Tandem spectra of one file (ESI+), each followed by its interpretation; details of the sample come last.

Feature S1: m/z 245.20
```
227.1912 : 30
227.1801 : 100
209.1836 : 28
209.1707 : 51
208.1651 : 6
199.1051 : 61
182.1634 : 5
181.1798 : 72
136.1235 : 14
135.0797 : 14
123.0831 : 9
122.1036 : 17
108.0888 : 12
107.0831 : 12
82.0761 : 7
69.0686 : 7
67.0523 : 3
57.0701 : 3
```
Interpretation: Reads as inorganic or metal-containing ion. This scan alone may not settle the call. (p = 0.78). Eluted at 624 s.

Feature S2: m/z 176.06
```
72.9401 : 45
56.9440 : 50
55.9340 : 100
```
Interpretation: Reads as inorganic or metal-containing ion. This scan alone may not settle the call. (p = 0.78). Eluted at 624 s.

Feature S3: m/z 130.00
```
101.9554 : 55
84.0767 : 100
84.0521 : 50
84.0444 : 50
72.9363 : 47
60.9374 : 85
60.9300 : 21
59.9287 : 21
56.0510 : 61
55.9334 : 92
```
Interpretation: Reads as inorganic or metal-containing ion. This scan alone may not settle the call. (p = 0.78). Eluted at 623 s.

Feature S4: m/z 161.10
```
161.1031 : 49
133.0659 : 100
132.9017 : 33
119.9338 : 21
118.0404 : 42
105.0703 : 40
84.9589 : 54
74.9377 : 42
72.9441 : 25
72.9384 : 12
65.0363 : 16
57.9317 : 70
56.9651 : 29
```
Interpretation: Reads as inorganic or metal-containing ion. This scan alone may not settle the call. (p = 0.78) The spectrum may be mixed. Eluted at 623 s.

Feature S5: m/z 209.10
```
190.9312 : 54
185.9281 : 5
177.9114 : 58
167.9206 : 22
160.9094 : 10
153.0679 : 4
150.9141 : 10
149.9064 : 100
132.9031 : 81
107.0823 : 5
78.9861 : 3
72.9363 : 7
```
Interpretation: Reads as inorganic or metal-containing ion. (p = 0.80). Eluted at 624 s.

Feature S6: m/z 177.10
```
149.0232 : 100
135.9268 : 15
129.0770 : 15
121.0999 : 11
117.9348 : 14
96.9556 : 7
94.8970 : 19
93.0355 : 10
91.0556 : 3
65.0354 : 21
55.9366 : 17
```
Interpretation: Reads as inorganic or metal-containing ion. This scan alone may not settle the call. (p = 0.78). Eluted at 623 s.

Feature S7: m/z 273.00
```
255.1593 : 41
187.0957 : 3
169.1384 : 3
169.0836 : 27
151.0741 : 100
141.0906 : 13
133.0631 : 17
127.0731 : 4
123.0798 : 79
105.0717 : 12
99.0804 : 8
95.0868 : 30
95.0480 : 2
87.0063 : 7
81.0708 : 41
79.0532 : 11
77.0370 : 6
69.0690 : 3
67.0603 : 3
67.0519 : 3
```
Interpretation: Reads as inorganic or metal-containing ion. This scan alone may not settle the call. (p = 0.78). Eluted at 624 s.

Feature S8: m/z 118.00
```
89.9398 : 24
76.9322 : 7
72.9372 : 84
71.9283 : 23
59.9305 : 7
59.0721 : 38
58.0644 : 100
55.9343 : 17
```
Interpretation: Reads as inorganic or metal-containing ion. (p = 0.80). Eluted at 623 s.

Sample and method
Organism: Mus musculus
Mass spectrometer: ABI Sciex 5600 TripleTOF
Study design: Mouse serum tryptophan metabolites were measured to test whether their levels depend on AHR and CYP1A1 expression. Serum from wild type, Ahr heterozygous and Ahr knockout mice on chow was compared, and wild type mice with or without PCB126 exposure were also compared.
Sample metadata: treatment: none (chow diet); material: serum; genotype: Ahr heterozygous (Ahr+/-); chromatography: Reversed phase; ACQUITY UPLC BEH C18 (100 x 2.1mm,1.7um)
Data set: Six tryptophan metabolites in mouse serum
